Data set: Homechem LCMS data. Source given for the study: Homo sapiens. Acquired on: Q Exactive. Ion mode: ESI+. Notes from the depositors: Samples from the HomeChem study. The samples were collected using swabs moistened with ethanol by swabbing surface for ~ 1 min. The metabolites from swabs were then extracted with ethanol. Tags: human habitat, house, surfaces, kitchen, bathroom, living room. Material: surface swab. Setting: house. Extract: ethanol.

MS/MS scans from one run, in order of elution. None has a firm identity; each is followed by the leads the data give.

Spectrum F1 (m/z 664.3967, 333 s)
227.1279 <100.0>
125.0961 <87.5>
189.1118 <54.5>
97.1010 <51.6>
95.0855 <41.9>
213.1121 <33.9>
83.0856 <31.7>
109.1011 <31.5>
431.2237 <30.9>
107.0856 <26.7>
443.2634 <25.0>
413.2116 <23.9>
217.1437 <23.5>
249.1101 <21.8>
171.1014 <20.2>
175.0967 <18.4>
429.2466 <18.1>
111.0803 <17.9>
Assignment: By mass alone: 109.1011 C8H13+, 107.0856 C8H11+, 97.1010 C7H13+, 95.0855 C7H11+, 83.0856 C6H11+. Formula: undetermined. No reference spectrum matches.

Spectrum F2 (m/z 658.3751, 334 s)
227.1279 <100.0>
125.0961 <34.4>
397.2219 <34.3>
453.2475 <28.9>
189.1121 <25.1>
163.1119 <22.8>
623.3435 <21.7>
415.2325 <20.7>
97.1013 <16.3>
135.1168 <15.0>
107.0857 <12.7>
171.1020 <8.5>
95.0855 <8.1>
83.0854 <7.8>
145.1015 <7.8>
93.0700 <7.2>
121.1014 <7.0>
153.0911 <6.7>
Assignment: By mass alone: 171.1020 C9H15O3+, 163.1119 C11H15O+, 135.1168 C10H15+, 107.0857 C8H11+, 97.1013 C7H13+. Formula: undetermined. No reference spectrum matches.

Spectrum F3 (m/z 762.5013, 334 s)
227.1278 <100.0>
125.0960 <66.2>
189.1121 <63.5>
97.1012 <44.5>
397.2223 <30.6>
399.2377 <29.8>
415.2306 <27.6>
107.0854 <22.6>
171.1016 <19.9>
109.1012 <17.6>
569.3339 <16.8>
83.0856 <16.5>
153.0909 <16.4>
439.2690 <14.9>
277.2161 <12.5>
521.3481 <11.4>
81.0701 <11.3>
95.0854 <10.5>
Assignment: Ion C39H72NO13+, likely [M+NH4]+ of C39H68O13; structure open.

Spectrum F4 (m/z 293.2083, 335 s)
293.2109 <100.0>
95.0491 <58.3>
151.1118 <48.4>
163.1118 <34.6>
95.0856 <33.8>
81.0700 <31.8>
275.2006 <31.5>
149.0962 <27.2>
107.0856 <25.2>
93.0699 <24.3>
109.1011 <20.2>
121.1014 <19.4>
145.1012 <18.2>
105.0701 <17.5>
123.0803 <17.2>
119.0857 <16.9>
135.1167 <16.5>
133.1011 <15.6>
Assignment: By mass alone: 109.1011 C8H13+, 95.0856 C7H11+, 93.0699 C7H9+, 81.0700 C6H9+. Tentative formulas, best first: C16H30NaO3+ (score 0.11, explains 88%). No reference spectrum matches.

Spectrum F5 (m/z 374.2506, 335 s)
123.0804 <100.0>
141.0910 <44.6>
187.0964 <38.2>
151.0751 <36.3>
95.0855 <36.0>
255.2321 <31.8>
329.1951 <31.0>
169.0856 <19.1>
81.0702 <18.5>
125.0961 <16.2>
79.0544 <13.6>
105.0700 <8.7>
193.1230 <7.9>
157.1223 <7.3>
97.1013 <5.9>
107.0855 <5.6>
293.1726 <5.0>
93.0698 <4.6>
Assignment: By mass alone: 141.0910 C8H13O2+, 105.0700 C8H9+, 95.0855 C7H11+, 81.0702 C6H9+, 79.0544 C6H7+. Formula: undetermined. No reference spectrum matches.

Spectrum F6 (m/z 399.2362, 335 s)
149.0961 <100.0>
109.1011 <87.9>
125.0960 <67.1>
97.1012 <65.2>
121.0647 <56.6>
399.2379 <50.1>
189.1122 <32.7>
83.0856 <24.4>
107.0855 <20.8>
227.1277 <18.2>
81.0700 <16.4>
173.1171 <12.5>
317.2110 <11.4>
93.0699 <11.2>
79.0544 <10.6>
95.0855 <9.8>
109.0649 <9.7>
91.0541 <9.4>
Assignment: Best ion formula, uncertain: C21H35O7+. Possibly formed in the source.

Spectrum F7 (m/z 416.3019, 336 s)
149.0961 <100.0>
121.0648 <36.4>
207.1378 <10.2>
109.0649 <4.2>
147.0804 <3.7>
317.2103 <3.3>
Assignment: Best ion formula, uncertain: C22H42NO6+.

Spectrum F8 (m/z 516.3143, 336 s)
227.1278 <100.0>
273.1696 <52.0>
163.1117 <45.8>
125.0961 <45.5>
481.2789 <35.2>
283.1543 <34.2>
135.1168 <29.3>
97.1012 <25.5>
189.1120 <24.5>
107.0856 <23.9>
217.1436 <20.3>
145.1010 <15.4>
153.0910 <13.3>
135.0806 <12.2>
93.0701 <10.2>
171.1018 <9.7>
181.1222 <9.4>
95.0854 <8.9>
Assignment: Precursor loses H2O + NH3 to 481.2789. By mass alone: 163.1117 C11H15O+, 145.1010 C11H13+, 135.1168 C10H15+, 107.0856 C8H11+, 97.1012 C7H13+. Tentative formulas, best first: C26H46NO9+ (score 0.19, explains 100%). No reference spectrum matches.

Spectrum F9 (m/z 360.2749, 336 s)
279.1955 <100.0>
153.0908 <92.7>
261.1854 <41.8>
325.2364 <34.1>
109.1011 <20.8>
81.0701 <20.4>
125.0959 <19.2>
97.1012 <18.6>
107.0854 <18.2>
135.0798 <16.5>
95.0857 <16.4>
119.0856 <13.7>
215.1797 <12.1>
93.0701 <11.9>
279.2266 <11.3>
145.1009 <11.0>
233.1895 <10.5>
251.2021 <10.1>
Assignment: Ion C19H38NO5+, likely [M+NH4]+ of C19H34O5; structure open.
Structure candidates for C19H34O5 [M+NH4]+, most likely first: CCOC(=O)CCCCCCCC(=O)CCCCCCCC(=O)O (in silico) (12%); other (88%)

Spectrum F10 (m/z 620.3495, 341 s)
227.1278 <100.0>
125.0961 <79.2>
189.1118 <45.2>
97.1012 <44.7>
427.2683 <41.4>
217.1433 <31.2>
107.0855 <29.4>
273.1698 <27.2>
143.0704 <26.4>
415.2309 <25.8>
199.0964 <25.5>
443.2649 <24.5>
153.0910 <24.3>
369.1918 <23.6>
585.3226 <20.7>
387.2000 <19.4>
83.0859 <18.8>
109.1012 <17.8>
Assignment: By mass alone: 143.0704 C7H11O3+, 109.1012 C8H13+, 107.0855 C8H11+, 97.1012 C7H13+, 83.0859 C6H11+. Formula: undetermined. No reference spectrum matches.

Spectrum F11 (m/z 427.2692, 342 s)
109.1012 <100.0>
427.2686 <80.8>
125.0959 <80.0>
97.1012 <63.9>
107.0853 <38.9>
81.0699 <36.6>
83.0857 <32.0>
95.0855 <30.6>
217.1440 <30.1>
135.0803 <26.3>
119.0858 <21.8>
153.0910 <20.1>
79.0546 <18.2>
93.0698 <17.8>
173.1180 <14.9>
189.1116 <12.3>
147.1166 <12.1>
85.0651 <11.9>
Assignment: By mass alone: 109.1012 C8H13+, 107.0853 C8H11+, 97.1012 C7H13+, 83.0857 C6H11+, 81.0699 C6H9+. Tentative formulas, best first: C23H39O7+ (score 0.83, explains 96%). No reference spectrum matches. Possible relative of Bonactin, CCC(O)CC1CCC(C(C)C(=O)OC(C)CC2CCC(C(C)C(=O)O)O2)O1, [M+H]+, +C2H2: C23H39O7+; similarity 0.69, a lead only.

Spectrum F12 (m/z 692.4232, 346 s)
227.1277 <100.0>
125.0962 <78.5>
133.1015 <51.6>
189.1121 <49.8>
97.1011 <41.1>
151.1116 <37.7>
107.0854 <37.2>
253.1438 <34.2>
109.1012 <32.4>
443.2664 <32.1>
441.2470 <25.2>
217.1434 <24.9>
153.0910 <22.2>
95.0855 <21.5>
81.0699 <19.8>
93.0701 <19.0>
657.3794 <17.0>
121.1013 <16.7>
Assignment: By mass alone: 151.1116 C10H15O+, 133.1015 C10H13+, 109.1012 C8H13+, 107.0854 C8H11+, 97.1011 C7H13+. Tentative formulas, best first: C34H62NO13+ (score 0.21, explains 91%). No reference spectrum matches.

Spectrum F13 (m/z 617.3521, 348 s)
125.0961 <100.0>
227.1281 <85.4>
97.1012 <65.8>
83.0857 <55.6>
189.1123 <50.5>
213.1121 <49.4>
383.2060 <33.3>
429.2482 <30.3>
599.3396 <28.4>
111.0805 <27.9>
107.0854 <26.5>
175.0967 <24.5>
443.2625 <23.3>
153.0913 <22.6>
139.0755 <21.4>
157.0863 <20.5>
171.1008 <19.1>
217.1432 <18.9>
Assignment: Precursor loses H2O to 599.3396. Best ion formula, uncertain: C31H53O12+. Another ion of the same compound would help confirm this.

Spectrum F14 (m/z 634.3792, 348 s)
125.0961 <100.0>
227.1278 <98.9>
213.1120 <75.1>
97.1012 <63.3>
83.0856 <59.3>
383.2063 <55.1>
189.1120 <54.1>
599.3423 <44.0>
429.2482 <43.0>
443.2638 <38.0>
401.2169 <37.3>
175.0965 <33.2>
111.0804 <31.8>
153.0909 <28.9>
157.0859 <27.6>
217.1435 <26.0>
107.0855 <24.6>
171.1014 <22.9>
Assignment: Precursor loses H2O + NH3 to 599.3423. Ion C31H56NO12+, likely [M+NH4]+ of C31H52O12; structure open.

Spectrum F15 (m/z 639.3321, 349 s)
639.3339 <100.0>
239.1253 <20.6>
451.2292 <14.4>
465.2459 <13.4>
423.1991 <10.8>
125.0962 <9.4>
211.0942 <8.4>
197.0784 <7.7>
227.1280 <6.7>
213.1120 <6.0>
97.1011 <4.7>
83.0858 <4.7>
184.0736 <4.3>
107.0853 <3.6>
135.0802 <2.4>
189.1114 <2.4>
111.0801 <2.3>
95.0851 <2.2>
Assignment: Ion C31H52NaO12+, likely [M+Na]+ of C31H52O12; structure open. Another ion of the same compound would help confirm this.

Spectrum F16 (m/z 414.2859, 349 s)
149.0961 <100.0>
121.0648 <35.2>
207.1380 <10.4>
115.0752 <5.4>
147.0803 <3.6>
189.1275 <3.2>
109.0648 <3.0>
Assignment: Best ion formula, uncertain: C22H40NO6+. Another ion of the same compound would help confirm this.

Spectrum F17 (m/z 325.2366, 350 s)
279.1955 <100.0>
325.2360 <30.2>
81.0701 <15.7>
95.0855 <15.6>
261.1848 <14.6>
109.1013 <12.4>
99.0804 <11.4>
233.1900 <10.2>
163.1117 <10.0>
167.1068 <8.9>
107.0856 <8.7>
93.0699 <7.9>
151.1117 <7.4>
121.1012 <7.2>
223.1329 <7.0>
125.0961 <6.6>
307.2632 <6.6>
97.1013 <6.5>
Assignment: Precursor loses C2H6O to 279.1955. A weak lead: FA 17:3;O2 ethyl ester, C19H32O4, [M+H]+.

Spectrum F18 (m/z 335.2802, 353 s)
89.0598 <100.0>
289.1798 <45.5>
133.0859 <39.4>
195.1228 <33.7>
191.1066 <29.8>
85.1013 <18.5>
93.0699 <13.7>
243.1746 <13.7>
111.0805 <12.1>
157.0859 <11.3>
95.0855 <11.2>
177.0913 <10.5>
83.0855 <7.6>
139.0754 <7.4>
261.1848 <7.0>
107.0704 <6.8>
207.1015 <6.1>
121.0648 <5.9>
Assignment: Ion C18H39O5+, likely [M+H]+ of C18H38O5; structure open. Likely class: Organooxygen compounds. This scan alone may not settle the call.
Structure candidates for C18H38O5 [M+H]+, most likely first: 2-[2-[2-(2-decoxyethoxy)ethoxy]ethoxy]ethanol, CCCCCCCCCCOCCOCCOCCOCCO (44%); 2-[2-[2-[2-(3-methylnonoxy)ethoxy]ethoxy]ethoxy]ethanol, CCCCCCC(C)CCOCCOCCOCCOCCO (5%); 2-[2-[2-[2-(2-methylnonoxy)ethoxy]ethoxy]ethoxy]ethanol, CCCCCCCC(C)COCCOCCOCCOCCO (3%); other (48%)

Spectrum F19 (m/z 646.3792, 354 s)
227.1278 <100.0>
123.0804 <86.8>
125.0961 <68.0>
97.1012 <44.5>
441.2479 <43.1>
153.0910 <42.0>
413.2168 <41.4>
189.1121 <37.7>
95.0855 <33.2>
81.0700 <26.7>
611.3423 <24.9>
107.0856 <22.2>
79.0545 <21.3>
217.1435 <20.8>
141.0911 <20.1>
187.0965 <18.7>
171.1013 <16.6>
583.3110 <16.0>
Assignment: Precursor loses H2O + NH3 to 611.3423. Ion C32H56NO12+, likely [M+NH4]+ of C32H52O12; structure open.

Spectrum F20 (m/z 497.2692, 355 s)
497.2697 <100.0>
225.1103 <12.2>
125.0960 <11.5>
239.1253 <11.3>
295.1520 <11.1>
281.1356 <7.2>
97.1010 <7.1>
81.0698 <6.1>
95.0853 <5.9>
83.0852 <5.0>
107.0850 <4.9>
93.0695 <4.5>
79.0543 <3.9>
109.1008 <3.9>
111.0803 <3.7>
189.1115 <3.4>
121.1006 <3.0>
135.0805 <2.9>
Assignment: Ion C24H42NaO9+, likely [M+Na]+ of C24H42O9; structure open.

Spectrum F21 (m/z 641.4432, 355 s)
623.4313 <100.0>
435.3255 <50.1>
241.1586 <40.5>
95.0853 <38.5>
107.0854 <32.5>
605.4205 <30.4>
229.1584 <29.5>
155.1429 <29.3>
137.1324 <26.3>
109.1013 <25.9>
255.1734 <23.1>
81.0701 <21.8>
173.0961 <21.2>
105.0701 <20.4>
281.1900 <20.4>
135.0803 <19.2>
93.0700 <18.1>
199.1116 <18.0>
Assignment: Precursor loses H2O to 623.4313, 2 H2O to 605.4205. Best ion formula, uncertain: C39H61O7+. Another ion of the same compound would help confirm this.

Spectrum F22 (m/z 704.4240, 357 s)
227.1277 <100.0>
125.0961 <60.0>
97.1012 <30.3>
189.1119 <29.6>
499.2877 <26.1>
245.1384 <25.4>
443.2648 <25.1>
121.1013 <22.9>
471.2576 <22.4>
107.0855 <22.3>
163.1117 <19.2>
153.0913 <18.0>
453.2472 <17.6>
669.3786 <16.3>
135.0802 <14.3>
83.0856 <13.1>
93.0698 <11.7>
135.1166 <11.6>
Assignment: By mass alone: 163.1117 C11H15O+, 153.0913 C9H13O2+, 107.0855 C8H11+, 97.1012 C7H13+, 83.0856 C6H11+. Tentative formulas, best first: C35H62NO13+ (score 0.13, explains 96%). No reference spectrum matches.

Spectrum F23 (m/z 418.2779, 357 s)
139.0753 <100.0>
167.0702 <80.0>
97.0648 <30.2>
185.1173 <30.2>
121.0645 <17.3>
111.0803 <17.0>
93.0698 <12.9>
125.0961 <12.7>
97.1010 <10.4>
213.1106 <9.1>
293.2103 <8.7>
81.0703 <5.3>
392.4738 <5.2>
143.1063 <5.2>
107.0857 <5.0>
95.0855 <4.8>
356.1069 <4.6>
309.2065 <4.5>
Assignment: By mass alone: 111.0803 C7H11O+, 97.1010 C7H13+, 97.0648 C6H9O+, 93.0698 C7H9+, 81.0703 C6H9+. Tentative formulas, best first: C21H40NO7+ (score 0.16, explains 87%). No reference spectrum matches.

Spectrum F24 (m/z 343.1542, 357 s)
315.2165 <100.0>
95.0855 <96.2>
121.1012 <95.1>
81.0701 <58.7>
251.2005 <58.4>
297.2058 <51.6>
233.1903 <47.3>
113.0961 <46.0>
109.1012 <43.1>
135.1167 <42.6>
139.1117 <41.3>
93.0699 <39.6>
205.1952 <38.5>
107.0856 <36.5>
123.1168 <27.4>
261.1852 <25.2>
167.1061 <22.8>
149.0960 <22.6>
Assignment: Best ion formula, uncertain: C20H23O5+. This scan alone may not settle the call.

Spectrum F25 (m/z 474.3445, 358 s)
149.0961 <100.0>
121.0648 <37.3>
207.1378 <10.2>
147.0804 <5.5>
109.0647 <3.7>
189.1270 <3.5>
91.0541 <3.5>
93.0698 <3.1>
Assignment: By mass alone: 149.0961 C10H13O+, 121.0648 C8H9O+. Tentative formulas, best first: C25H48NO7+ (score 0.30, explains 100%). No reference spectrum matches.
